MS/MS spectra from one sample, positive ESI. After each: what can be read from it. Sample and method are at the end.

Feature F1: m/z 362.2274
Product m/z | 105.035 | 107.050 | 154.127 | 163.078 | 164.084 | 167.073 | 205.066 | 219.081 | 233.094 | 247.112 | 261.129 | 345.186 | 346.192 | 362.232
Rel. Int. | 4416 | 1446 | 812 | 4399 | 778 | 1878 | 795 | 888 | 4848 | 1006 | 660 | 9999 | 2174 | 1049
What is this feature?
Candidate ion formulas, none certain: C21H33NO2P+ (score 0.09, explains 95%). Eluted at 218 s.

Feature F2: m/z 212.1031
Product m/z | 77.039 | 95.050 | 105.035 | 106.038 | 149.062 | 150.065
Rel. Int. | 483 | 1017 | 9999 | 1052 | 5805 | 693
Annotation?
Candidate ion formulas, none certain: C9H14N3O3+ (score 0.83, explains 100%). If right, neutral C9H13N3O3, [M+H]+. Under C9H14N3O3+: peaks explained: 105.035 C7H5O+, 95.050 C6H7O+, 77.039 C6H5+. Eluted at 222 s.

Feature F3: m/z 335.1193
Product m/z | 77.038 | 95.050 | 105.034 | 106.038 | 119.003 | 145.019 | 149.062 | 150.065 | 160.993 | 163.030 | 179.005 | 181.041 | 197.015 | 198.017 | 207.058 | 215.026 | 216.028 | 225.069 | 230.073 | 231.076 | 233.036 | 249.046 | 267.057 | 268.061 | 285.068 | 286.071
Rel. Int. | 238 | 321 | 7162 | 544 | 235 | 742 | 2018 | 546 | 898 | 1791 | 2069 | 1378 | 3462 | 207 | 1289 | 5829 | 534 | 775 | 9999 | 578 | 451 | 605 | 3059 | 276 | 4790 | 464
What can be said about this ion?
Neutral losses: C5H8 to 267.057. Candidate ion formulas, none certain: C15H19N4O3S+ (score 0.12, explains 98%). Eluted at 223 s.

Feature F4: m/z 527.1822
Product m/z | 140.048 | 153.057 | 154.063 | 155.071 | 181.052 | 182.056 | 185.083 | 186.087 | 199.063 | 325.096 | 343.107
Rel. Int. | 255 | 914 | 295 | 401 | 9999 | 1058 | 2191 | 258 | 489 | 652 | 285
annotation | - | C8H9O3+ | - | C8H11O3+ | C9H9O4+ | - | C9H13O4+ | - | C9H11O5+ | C15H17O8+ | -
What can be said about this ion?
[M+H]+ of C24H30O13; a weak lead is COc1cc(C(=O)OCC2OC(Oc3cc(OC)c(OC)c(OC)c3)C(O)C(O)C2O)cc(OC)c1O or something close to it. Class: Tannins. Eluted at 224 s.
Chance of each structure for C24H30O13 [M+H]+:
  0.12 COc1cc(C(=O)OCC2OC(Oc3cc(OC)c(OC)c(OC)c3)C(O)C(O)C2O)cc(OC)c1O
  0.04 COc1cc(OC)c(OC2OC(COC(=O)c3cc(OC)c(O)c(OC)c3)C(O)C(O)C2O)c(OC)c1 (in silico)
  0.84 other

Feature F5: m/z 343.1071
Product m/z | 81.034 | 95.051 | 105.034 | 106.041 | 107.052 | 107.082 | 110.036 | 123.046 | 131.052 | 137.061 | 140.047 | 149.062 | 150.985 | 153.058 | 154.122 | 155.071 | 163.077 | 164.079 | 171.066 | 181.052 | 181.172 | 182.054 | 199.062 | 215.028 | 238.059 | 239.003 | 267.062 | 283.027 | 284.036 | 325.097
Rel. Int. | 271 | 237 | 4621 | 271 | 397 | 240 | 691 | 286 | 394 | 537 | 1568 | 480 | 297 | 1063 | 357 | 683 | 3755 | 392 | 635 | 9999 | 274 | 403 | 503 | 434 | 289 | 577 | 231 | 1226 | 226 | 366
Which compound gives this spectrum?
The ion is C15H19O9+. A better scan would help confirm this. Some main peaks are unassigned, so the spectrum may be mixed. Eluted at 224 s.

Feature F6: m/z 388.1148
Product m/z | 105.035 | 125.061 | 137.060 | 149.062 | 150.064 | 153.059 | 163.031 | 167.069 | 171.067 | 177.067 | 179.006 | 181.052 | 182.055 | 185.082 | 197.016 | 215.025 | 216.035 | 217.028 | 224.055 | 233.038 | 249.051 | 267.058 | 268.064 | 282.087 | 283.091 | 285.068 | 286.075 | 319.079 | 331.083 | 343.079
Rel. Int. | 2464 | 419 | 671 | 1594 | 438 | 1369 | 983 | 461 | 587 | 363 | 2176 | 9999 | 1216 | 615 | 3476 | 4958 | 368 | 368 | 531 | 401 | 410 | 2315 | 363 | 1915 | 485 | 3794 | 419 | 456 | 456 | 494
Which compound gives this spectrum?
Candidate ion formulas, none certain: C19H22N3O2S2+ (score 0.21, explains 100%). Eluted at 225 s.

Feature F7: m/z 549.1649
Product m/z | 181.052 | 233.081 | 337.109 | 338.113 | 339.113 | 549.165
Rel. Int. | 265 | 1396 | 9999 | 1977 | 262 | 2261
annotation | - | - | C11H22NaO10+ | - | - | C24H30NaO13+ precursor
Best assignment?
[M+Na]+ of C24H30O13; a weak lead is COc1cc(C(=O)OCC2OC(Oc3cc(OC)c(OC)c(OC)c3)C(O)C(O)C2O)cc(OC)c1O or something close to it. Another ion of the same compound would help confirm this. Eluted at 226 s.

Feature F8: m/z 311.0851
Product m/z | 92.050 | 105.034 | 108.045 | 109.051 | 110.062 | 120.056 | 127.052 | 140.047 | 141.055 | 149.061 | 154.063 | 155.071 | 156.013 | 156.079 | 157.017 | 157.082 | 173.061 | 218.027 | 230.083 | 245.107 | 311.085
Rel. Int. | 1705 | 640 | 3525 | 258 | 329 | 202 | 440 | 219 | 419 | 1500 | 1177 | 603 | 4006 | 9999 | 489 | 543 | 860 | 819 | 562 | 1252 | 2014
annotation | C6H6N+ | C7H5O+ | C6H6NO+ | - | - | - | C5H7N2O2+ | - | C7H9O3+ | C9H9O2+ | - | C8H11O3+ | C6H6NO2S+ | - | - | - | - | C11H8NO2S+ | - | - | -
Which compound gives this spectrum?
[M+H]+ of C12H14N4O4S; best candidate, uncertain: Sulfadimethoxine, COc1cc(NS(=O)(=O)c2ccc(N)cc2)nc(OC)n1. A better scan would help confirm this. Eluted at 233 s.
Chance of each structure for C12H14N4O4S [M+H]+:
  0.54 Sulfadimethoxine, COc1cc(NS(=O)(=O)c2ccc(N)cc2)nc(OC)n1
  0.06 sulphamoprine, COc1cc(OC)nc(NS(=O)(=O)c2ccc(N)cc2)n1
  0.03 Sulfadoxine, COc1ncnc(NS(=O)(=O)c2ccc(N)cc2)c1OC
  0.37 other

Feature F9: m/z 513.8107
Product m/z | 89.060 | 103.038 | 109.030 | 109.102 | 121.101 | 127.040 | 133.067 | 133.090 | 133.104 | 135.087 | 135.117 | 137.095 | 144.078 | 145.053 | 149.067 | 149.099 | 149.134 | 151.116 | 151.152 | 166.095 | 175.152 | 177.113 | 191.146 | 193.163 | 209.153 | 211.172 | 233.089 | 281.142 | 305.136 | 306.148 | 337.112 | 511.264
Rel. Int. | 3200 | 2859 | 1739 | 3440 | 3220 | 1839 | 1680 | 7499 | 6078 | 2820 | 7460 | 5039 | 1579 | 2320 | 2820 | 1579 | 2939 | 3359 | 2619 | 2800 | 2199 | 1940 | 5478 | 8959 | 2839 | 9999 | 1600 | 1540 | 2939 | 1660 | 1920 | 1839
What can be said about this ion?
Fragments with one fitting formula: 149.134 C11H17+, 109.102 C8H13+, 103.038 C4H7O3+, 89.060 C4H9O2+. Commonly read as 89.060 (polyethylene glycol unit), though other structures fit. Eluted at 236 s.

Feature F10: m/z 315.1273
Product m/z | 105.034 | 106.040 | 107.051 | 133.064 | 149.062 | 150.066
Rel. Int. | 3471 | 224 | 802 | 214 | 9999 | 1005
annotation | C7H5O+ | - | C7H7O+ | - | C9H9O2+ | -
Best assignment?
Likely Diethylene glycol dibenzoate, O=C(OCCOCCOC(=O)c1ccccc1)c1ccccc1 or a close isomer (C18H18O5, [M+H]+). Eluted at 238 s.
Chance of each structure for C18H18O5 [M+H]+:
  0.48 Diethylene glycol dibenzoate, O=C(OCCOCCOC(=O)c1ccccc1)c1ccccc1
  0.52 other

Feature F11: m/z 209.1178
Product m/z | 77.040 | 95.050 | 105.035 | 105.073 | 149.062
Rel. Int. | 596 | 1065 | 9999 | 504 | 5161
annotation | C6H5+ | C6H7O+ | C7H5O+ | - | -
What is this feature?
Likely formula C12H16O3 ([M+H]+, ion C12H17O3+). Class: Benzene and substituted derivatives. A better scan would help confirm this. Eluted at 242 s.
Chance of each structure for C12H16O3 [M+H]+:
  0.30 2-propoxyethyl benzoate, CCCOCCOC(=O)c1ccccc1
  0.08 2-propan-2-yloxyethyl benzoate, CC(C)OCCOC(=O)c1ccccc1
  0.62 other

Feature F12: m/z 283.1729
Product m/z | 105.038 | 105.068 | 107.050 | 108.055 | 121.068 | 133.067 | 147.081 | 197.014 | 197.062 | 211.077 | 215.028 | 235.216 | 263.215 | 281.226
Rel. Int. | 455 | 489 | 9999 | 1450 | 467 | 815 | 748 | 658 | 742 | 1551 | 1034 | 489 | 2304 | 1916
annotation | - | - | C7H7O+ | - | - | C9H9O+ | C10H11O+ | - | C13H9O2+ | C14H11O2+ | - | - | - | -
Annotation?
Tentative composition C19H23O2+. Eluted at 247 s.

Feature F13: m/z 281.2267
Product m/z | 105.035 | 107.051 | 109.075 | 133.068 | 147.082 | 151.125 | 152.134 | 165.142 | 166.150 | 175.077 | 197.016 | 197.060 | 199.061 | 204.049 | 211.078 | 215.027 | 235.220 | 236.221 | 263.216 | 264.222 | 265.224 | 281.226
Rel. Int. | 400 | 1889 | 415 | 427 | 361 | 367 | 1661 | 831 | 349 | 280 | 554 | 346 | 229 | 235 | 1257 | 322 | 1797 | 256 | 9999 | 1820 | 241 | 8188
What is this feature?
Neutral losses: H2O to 263.216, CH2O2 to 235.220. Eluted at 248 s.

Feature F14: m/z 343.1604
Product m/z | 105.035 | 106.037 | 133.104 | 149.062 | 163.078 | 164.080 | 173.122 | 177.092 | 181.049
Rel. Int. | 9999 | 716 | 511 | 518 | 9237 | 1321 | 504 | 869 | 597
annotation | - | - | C7H14FO+ | - | - | - | - | C11H13O2+ | -
What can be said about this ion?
Tentative composition C18H20FN4O2+. A better scan would help confirm this. Eluted at 251 s.

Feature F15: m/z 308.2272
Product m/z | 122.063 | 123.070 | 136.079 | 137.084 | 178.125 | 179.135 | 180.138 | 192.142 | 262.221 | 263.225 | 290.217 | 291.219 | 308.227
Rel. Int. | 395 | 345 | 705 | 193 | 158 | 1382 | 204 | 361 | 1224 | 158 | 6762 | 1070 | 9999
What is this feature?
Neutral losses: H2O to 290.217, CH2O2 to 262.221. Eluted at 255 s.

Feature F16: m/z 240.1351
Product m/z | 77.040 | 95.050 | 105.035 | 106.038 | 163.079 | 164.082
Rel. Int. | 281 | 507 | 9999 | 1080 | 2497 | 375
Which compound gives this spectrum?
Candidate ion formulas, none certain: C11H18N3O3+ (score 0.48, explains 79%). Eluted at 272 s.

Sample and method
Organism: Homo sapiens
Instrument: maXis
Preparation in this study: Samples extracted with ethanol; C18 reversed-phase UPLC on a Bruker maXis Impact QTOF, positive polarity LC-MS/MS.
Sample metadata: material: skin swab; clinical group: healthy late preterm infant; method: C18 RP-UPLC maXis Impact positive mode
